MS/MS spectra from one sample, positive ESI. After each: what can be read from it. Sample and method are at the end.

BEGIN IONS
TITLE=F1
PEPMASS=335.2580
55.055 21 C4H7+
57.034 28 C3H5O+
67.055 90 C5H7+
69.071 20 C5H9+
79.055 49 C6H7+
81.071 90 C6H9+
83.086 8 C6H11+
91.055 22 C7H7+
93.070 55 C7H9+
95.086 76 C7H11+
105.070 18 C8H9+
107.086 32 C8H11+
109.102 31 C8H13+
119.086 14 C9H11+
121.102 26 C9H13+
123.117 13 C9H15+
131.086 12 C10H11+
133.101 11 C10H13+
135.117 18 C10H15+
145.101 8 C11H13+ (C10H22O3 lost)
147.117 7 C11H15+ (C10H20O3 lost)
149.133 9 C11H17+ (C10H18O3 lost)
159.117 6 C12H15+ (C9H20O3 lost)
161.132 7 C12H17+ (C9H18O3 lost)
173.132 8 C13H17+ (C8H18O3 lost)
243.211 6 C18H27+ (C3H8O3 lost)
261.221 13 C18H29O+ (C3H6O2 lost)
335.258 100 C21H35O3+ (precursor)
END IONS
Tentatively the lipid MG 18:3 (C21H36O4, [M+H-H2O]+). Collision energy 27.5.

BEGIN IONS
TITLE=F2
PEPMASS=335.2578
55.055 23 C4H7+
57.034 26 C3H5O+
67.055 100 C5H7+
69.071 25 C5H9+
79.055 56 C6H7+
81.071 94 C6H9+
83.086 11 C6H11+
91.055 28 C7H7+
93.070 62 C7H9+
95.086 74 C7H11+
105.070 16 C8H9+
107.086 32 C8H11+
109.102 32 C8H13+
117.070 5 C9H9+
119.086 14 C9H11+
121.101 21 C9H13+
123.117 11 C9H15+
131.086 9 C10H11+
133.101 10 C10H13+
135.117 14 C10H15+
145.101 7 C11H13+ (C10H22O3 lost)
147.117 7 C11H15+ (C10H20O3 lost)
149.133 8 C11H17+ (C10H18O3 lost)
159.117 5 C12H15+ (C9H20O3 lost)
161.133 6 C12H17+ (C9H18O3 lost)
173.133 5 C13H17+ (C8H18O3 lost)
261.221 7
335.258 85 C21H35O3+ (precursor)
END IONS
Tentatively the lipid MG 18:3 (C21H36O4, [M+H-H2O]+). Collision energy 27.5.

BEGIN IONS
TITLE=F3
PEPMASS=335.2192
55.055 5 C4H7+
57.034 7 C3H5O+
67.055 25 C5H7+
69.071 5 C5H9+
72.045 6
79.055 12 C6H7+
81.071 21 C6H9+
91.055 6 C7H7+
93.070 14 C7H9+
95.086 16 C7H11+
105.070 4 C8H9+
107.086 6 C8H11+
109.065 3 C7H9O+
109.102 7 C8H13+
121.101 5 C9H13+
135.117 3 C10H15+
165.128 4 C11H17O+ (C7H15NaO3 lost)
166.131 4
249.092 3
264.079 3
277.087 5
292.109 4
305.084 6
307.097 4
320.068 3
320.114 18
321.114 4
335.220 100 C18H32NaO4+ (precursor)
END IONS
Likely formula C18H32O4 ([M+Na]+, ion C18H32NaO4+). Collision energy 27.5.

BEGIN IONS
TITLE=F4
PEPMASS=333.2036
55.055 4 C4H7+
57.034 3 C3H5O+
69.071 4 C5H9+
79.055 5 C6H7+
81.070 6 C6H9+
91.055 5 C7H7+
93.070 5 C7H9+
95.086 5 C7H11+
98.984 5
105.070 8 C8H9+
107.086 4 C8H11+
109.102 4 C8H13+
119.085 8 C9H11+
121.101 4 C9H13+
131.085 4 C10H11+
133.101 6 C10H13+
135.116 3 C10H15+ (C8H15NaO4 lost)
145.101 3 C11H13+ (C7H17NaO4 lost)
221.133 3
229.183 3
262.060 3
273.219 3
290.055 3
315.193 50 C18H28NaO3+ (H2O lost)
318.051 11
318.107 4
319.056 4
333.203 100 C18H30NaO4+ (precursor)
END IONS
Likely formula C18H30O4 ([M+Na]+, ion C18H30NaO4+). Collision energy 27.5.

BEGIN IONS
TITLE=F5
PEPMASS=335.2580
67.055 41 C5H7+
79.055 30 C6H7+
81.071 86 C6H9+
91.055 25 C7H7+
93.070 73 C7H9+
95.086 100 C7H11+
105.070 58 C8H9+
107.086 58 C8H11+
109.102 57 C8H13+
119.086 49 C9H11+
121.102 50 C9H13+
123.117 22 C9H15+
131.086 33 C10H11+
133.101 40 C10H13+
135.117 35 C10H15+
145.101 48 C11H13+ (C10H22O3 lost)
147.117 32 C11H15+ (C10H20O3 lost)
149.132 33 C11H17+ (C10H18O3 lost)
157.101 22 C12H13+ (C9H22O3 lost)
159.117 52 C12H15+ (C9H20O3 lost)
173.133 31 C13H17+ (C8H18O3 lost)
175.148 31 C13H19+ (C8H16O3 lost)
201.164 27 C15H21+ (C6H14O3 lost)
255.211 50 C19H27+ (C2H8O3 lost)
281.226 65 C21H29+ (3 H2O lost)
299.237 71 C21H31O+ (2 H2O lost)
317.248 49 C21H33O2+ (H2O lost)
335.259 35 C21H35O3+ (precursor)
END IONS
Tentatively the lipid MG 18:3 (C21H36O4, [M+H-H2O]+). Collision energy 27.5.

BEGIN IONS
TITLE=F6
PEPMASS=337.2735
55.055 34 C4H7+
57.034 22 C3H5O+
57.071 7 C4H9+
67.055 77 C5H7+
69.071 36 C5H9+
79.055 21 C6H7+
81.071 83 C6H9+
83.086 23 C6H11+
91.055 11 C7H7+
93.070 18 C7H9+
95.086 69 C7H11+
97.065 5 C6H9O+
97.102 13 C7H13+
105.070 8 C8H9+
107.086 11 C8H11+
109.102 30 C8H13+
119.086 8 C9H11+
121.101 11 C9H13+
123.117 12 C9H15+
133.101 7 C10H13+
135.117 7 C10H15+
137.132 5 C10H17+
147.117 6 C11H15+ (C10H22O3 lost)
149.132 5 C11H17+ (C10H20O3 lost)
163.148 5 C12H19+ (C9H18O3 lost)
245.226 7 C18H29+ (C3H8O3 lost)
263.237 12 C18H31O+ (C3H6O2 lost)
337.273 100 C21H37O3+ (precursor)
END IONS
Likely the lipid MG 18:2 (C21H38O4, [M+H-H2O]+). Collision energy 27.5.

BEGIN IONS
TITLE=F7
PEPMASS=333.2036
55.055 1 C4H7+
75.919 1
79.055 1 C6H7+
81.070 2 C6H9+
88.076 1
91.055 2 C7H7+
93.070 2 C7H9+
95.050 1 C6H7O+
95.086 1 C7H11+
98.985 1
105.070 2 C8H9+
107.086 1 C8H11+
117.070 1 C9H9+
119.086 2 C9H11+
133.101 1 C10H13+
143.085 1 C11H11+ (C7H19NaO4 lost)
145.101 1 C11H13+ (C7H17NaO4 lost)
193.101 1
197.132 1 C15H17+ (C3H13NaO4 lost)
205.099 1
221.133 1
231.117 1
234.139 1
242.248 1
291.173 1
315.195 1
333.203 100 C18H30NaO4+ (precursor)
END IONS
Best ion formula, uncertain: C18H30NaO4+. Collision energy 27.5.

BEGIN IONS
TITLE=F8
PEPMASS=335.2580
55.055 20 C4H7+
57.034 27 C3H5O+
67.055 92 C5H7+
69.071 18 C5H9+
79.055 53 C6H7+
81.071 92 C6H9+
83.086 10 C6H11+
91.055 22 C7H7+
93.070 56 C7H9+
95.086 78 C7H11+
105.070 18 C8H9+
107.086 33 C8H11+
109.102 31 C8H13+
117.070 7 C9H9+
119.086 14 C9H11+
121.101 26 C9H13+
123.117 13 C9H15+
131.086 11 C10H11+
133.101 13 C10H13+
135.117 18 C10H15+
145.101 11 C11H13+ (C10H22O3 lost)
147.117 7 C11H15+ (C10H20O3 lost)
149.132 12 C11H17+ (C10H18O3 lost)
159.117 8 C12H15+ (C9H20O3 lost)
161.132 9 C12H17+ (C9H18O3 lost)
243.211 9 C18H27+ (C3H8O3 lost)
261.221 12 C18H29O+ (C3H6O2 lost)
335.258 100 C21H35O3+ (precursor)
END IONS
Tentatively the lipid MG 18:3 (C21H36O4, [M+H-H2O]+). Collision energy 27.5.

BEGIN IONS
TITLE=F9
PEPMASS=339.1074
55.019 4
65.039 4 C5H5+
69.034 5 C4H5O+
79.055 4 C6H7+
85.029 7 C4H5O2+
91.055 12 C7H7+
93.034 5 C6H5O+
111.044 5 C6H7O2+
119.049 15 C8H7O+
125.060 6 C7H9O2+
132.045 8
137.060 13 C8H9O2+
147.044 61 C9H7O2+ (C7H12O6 lost)
151.040 26 C8H7O3+ (C8H12O5 lost)
153.055 8 C8H9O3+ (C8H10O5 lost)
175.076 11 C11H11O2+ (C5H8O6 lost)
177.055 9 C10H9O3+ (C6H10O5 lost)
178.050 100
187.075 22 C12H11O2+ (C4H8O6 lost)
188.081 6
191.086 7 C15H11+ (CH8O8 lost)
215.071 4 C13H11O3+ (C3H8O5 lost)
219.080 6
279.101 5
280.098 4
307.096 11
311.128 7
322.107 18
END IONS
Likely formula C16H18O8 ([M+H]+, ion C16H19O8+). Collision energy 27.5.

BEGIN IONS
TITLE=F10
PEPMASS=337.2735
55.055 39 C4H7+
57.034 24 C3H5O+
57.071 7 C4H9+
67.055 86 C5H7+
69.071 41 C5H9+
79.055 21 C6H7+
81.071 91 C6H9+
83.086 25 C6H11+
91.055 14 C7H7+
93.070 20 C7H9+
95.086 75 C7H11+
97.065 5 C6H9O+
97.102 12 C7H13+
105.070 10 C8H9+
107.086 10 C8H11+
109.102 28 C8H13+
119.086 10 C9H11+
121.101 12 C9H13+
123.117 11 C9H15+
133.101 7 C10H13+
135.117 6 C10H15+
137.132 5 C10H17+
147.117 7 C11H15+ (C10H22O3 lost)
149.133 4 C11H17+ (C10H20O3 lost)
161.132 5 C12H17+ (C9H20O3 lost)
245.227 5 C18H29+ (C3H8O3 lost)
263.236 8
337.273 100 C21H37O3+ (precursor)
END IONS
Likely the lipid MG 18:2 (C21H38O4, [M+H-H2O]+). Collision energy 27.5.

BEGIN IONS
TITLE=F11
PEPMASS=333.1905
71.050 15 C4H7O+
79.055 19 C6H7+
81.071 45 C6H9+
85.029 27 C4H5O2+
91.055 15 C7H7+
93.070 31 C7H9+
95.016 12
107.086 30 C8H11+
119.049 13 C8H7O+
123.043 15 C7H7O2+
131.085 14 C10H11+
135.117 35 C10H15+ (C6H14O7 lost)
137.060 99 C8H9O2+ (C8H20O5 lost)
145.102 15 C11H13+ (C5H16O7 lost)
151.076 15 C9H11O2+ (C7H18O5 lost)
153.127 86 C10H17O+ (C6H12O6 lost)
160.991 14
161.097 17 C11H13O+ (C5H16O6 lost)
167.071 100 C9H11O3+ (C7H18O4 lost)
315.198 19
318.037 38
END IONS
Best ion formula, uncertain: C16H29O7+. Collision energy 27.5.
Possible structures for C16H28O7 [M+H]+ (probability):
CC1(C)OC2(C)CCC1CC2OC1OC(CO)C(O)C(O)C1O: 0.10
CC1(C)C2CC(OC3OC(CO)C(O)C(O)C3O)C1(C)CC2O: 0.05
CC1(C)C2CC(O)C1(C)C(OC1OC(CO)C(O)C(O)C1O)C2: 0.04
none of these: 0.81

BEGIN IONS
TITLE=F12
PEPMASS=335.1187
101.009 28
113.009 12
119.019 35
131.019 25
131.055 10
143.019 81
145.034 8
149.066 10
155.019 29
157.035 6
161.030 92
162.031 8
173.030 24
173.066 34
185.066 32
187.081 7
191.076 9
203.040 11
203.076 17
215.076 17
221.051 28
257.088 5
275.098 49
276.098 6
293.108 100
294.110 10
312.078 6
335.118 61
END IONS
Losses from the precursor: C2H2O to 293.108, C2H4O2 to 275.098, C5H8O4 to 203.076, C6H10O5 to 173.066. Collision energy 27.5.

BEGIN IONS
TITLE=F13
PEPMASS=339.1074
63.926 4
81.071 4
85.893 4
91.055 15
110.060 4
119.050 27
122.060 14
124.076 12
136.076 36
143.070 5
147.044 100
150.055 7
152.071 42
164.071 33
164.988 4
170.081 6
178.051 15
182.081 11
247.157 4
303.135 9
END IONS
[M+H]+ of C16H18O8; a weak lead is 4-P-Coumaroylquinic acid, O=C(C=Cc1ccc(O)cc1)OC1C(O)CC(O)(C(=O)O)CC1O or something close to it. Much of the strong signal is not assigned to this ion. Collision energy 27.5.

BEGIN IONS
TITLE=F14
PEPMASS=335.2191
55.055 1 C4H7+
67.055 2 C5H7+
69.071 1 C5H9+
79.055 1 C6H7+
81.070 1 C6H9+
91.054 1 C7H7+
93.070 1 C7H9+
95.086 1 C7H11+
105.071 1 C8H9+
107.086 2 C8H11+
109.102 1 C8H13+
165.128 1 C11H17O+ (C7H15NaO3 lost)
166.131 1
191.107 1
226.766 1
304.132 1
317.210 1 C18H30NaO3+ (H2O lost)
320.126 1
335.219 100 C18H32NaO4+ (precursor)
END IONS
Best ion formula, uncertain: C18H32NaO4+. Collision energy 27.5.

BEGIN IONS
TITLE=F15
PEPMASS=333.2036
67.055 1 C5H7+
69.071 1 C5H9+
69.895 2
79.055 1 C6H7+
81.070 1 C6H9+
91.055 1 C7H7+
93.070 2 C7H9+
95.086 1 C7H11+
98.985 1
105.070 2 C8H9+
107.086 1 C8H11+
119.086 1 C9H11+
133.101 1 C10H13+
147.116 1 C11H15+ (C7H15NaO4 lost)
235.131 1 C12H20NaO3+ (C6H10O lost)
251.125 1 C12H20NaO4+ (C6H10 lost)
333.204 100 C18H30NaO4+ (precursor)
END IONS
Best ion formula, uncertain: C18H30NaO4+. The call may need more than this one scan. Collision energy 27.5.

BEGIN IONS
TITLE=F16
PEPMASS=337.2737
55.055 45 C4H7+
57.034 29 C3H5O+
57.071 7 C4H9+
65.039 4 C5H5+
67.055 100 C5H7+
69.071 58 C5H9+
79.055 27 C6H7+
81.071 96 C6H9+
83.086 28 C6H11+
91.055 18 C7H7+
93.070 26 C7H9+
95.086 69 C7H11+
97.065 5 C6H9O+
97.102 15 C7H13+
105.070 11 C8H9+
107.086 13 C8H11+
109.102 26 C8H13+
119.086 10 C9H11+
121.101 10 C9H13+
123.117 11 C9H15+
133.101 10 C10H13+
135.117 7 C10H15+
137.132 5 C10H17+
147.117 7 C11H15+ (C10H22O3 lost)
161.132 5 C12H17+ (C9H20O3 lost)
263.237 5 C18H31O+ (C3H6O2 lost)
322.082 5
337.273 99 C21H37O3+ (precursor)
END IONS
Likely the lipid MG 18:2 (C21H38O4, [M+H-H2O]+). Collision energy 27.5.

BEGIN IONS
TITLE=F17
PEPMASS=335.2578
53.039 5 C4H5+
55.055 22 C4H7+
57.034 23 C3H5O+
67.055 100 C5H7+
69.071 22 C5H9+
79.055 48 C6H7+
81.071 86 C6H9+
83.086 10 C6H11+
91.055 23 C7H7+
93.070 51 C7H9+
95.086 69 C7H11+
105.070 16 C8H9+
107.086 27 C8H11+
109.101 23 C8H13+
117.070 5 C9H9+
119.086 12 C9H11+
121.101 22 C9H13+
123.117 9 C9H15+
131.086 8 C10H11+
133.101 10 C10H13+
135.117 15 C10H15+
145.101 7 C11H13+ (C10H22O3 lost)
147.117 6 C11H15+ (C10H20O3 lost)
149.133 7 C11H17+ (C10H18O3 lost)
161.133 5 C12H17+ (C9H18O3 lost)
173.133 5 C13H17+ (C8H18O3 lost)
261.222 7 C18H29O+ (C3H6O2 lost)
335.258 77 C21H35O3+ (precursor)
END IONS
Tentatively the lipid MG 18:3 (C21H36O4, [M+H-H2O]+). Collision energy 27.5.

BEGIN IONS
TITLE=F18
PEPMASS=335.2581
53.039 4
55.055 26 C4H7+
57.034 29 C3H5O+
65.039 5 C5H5+
67.055 100 C5H7+
69.071 26 C5H9+
79.055 52 C6H7+
81.071 88 C6H9+
83.086 7 C6H11+
91.055 26 C7H7+
93.070 54 C7H9+
95.050 4
95.086 70 C7H11+
105.070 16 C8H9+
107.086 25 C8H11+
109.102 24 C8H13+
117.070 5 C9H9+
119.086 11 C9H11+
121.101 17 C9H13+
123.117 7 C9H15+
131.085 8 C10H11+
133.101 8 C10H13+
135.117 12 C10H15+
145.101 4
147.117 5 C11H15+ (C10H20O3 lost)
149.133 5 C11H17+ (C10H18O3 lost)
173.133 5 C13H17+ (C8H18O3 lost)
335.258 77 C21H35O3+ (precursor)
END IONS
Tentatively the lipid MG 18:3 (C21H36O4, [M+H-H2O]+). Collision energy 27.5.

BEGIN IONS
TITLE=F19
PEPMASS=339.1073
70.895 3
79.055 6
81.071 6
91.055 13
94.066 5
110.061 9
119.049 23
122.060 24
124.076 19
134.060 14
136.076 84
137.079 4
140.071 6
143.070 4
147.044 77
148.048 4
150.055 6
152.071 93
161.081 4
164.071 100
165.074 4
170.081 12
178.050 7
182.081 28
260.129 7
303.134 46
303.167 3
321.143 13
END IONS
Ion formula C16H19O8+; adduct and structure open. Much of the strong signal is not assigned to this ion. Collision energy 27.5.

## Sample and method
Species named by the depositors: Schisandra chinensis
MS platform: Q Exactive
Title: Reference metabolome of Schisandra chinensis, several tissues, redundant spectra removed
